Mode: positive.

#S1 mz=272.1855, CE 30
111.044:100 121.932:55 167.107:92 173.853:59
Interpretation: Best ion formula, uncertain: C14H26NO4+. The spectrum may be mixed. It comes off at 26.9 min.
Peaks: 167.107 C10H15O2+ loss of C4H11NO2; 111.044 C6H7O2+ loss of C8H19NO2

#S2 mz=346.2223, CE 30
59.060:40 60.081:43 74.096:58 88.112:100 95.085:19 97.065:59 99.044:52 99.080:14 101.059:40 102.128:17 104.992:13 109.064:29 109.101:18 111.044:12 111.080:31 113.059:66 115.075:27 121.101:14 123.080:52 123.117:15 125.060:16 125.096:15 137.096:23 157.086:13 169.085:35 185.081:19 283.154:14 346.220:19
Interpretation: Best ion formula, uncertain: C17H32NO6+. This ion alone may not settle the call. It comes off at 26.9 min.
Peaks: 346.220 C17H32NO6+ precursor; 283.154 C15H23O5+ loss of C2H9NO; 185.081 C9H13O4+ loss of C8H19NO2; 169.085 C9H13O3+ loss of C8H19NO3; 157.086 C8H13O3+ loss of C9H19NO3; 137.096 C9H13O+; 125.096 C8H13O+; 125.060 C7H9O2+; 123.117 C9H15+; 123.080 C8H11O+; 121.101 C9H13+; 115.075 C6H11O2+; 113.059 C6H9O2+; 111.080 C7H11O+; 111.044 C6H7O2+; 109.101 C8H13+; 109.064 C7H9O+; 102.128 C6H16N+; 101.059 C5H9O2+; 99.080 C6H11O+; 99.044 C5H7O2+; 97.065 C6H9O+; 95.085 C7H11+; 88.112 C5H14N+; 74.096 C4H12N+; 60.081 C3H10N+

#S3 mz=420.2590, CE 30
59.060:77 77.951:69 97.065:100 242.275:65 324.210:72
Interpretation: Best ion formula, uncertain: C20H38NO8+. This scan alone may not settle the call. Much of the strong signal is not assigned to this ion. It comes off at 26.9 min.

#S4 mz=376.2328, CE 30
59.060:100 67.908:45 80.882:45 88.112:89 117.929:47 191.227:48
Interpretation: Best ion formula, uncertain: C18H34NO7+. This scan alone may not settle the call. Much of the strong signal is not assigned to this ion. It comes off at 26.9 min.

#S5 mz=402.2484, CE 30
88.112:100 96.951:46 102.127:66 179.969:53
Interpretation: Best ion formula, uncertain: C20H36NO7+. This ion alone may not settle the call. It comes off at 26.9 min.
Peaks: 102.127 C6H16N+; 88.112 C5H14N+

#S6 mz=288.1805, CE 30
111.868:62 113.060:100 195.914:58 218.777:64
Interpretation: Best ion formula, uncertain: C14H26NO5+. Much of the strong signal is not assigned to this ion. It comes off at 26.9 min.

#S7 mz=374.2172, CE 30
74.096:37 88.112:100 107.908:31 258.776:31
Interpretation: Best ion formula, uncertain: C18H32NO7+. This scan alone may not settle the call. The spectrum may be mixed. It comes off at 26.9 min.
Peaks: 88.112 C5H14N+; 74.096 C4H12N+

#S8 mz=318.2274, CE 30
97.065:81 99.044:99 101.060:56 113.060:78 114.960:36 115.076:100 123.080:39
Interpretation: Best ion formula, uncertain: C16H32NO5+. The spectrum may be mixed. It comes off at 26.9 min.
Peaks: 123.080 C8H11O+ loss of C8H21NO4; 115.076 C6H11O2+; 113.060 C6H9O2+; 101.060 C5H9O2+; 99.044 C5H7O2+; 97.065 C6H9O+

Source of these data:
Mass spectrometer: Thermo Orbitrap ID-X Tribrid
Study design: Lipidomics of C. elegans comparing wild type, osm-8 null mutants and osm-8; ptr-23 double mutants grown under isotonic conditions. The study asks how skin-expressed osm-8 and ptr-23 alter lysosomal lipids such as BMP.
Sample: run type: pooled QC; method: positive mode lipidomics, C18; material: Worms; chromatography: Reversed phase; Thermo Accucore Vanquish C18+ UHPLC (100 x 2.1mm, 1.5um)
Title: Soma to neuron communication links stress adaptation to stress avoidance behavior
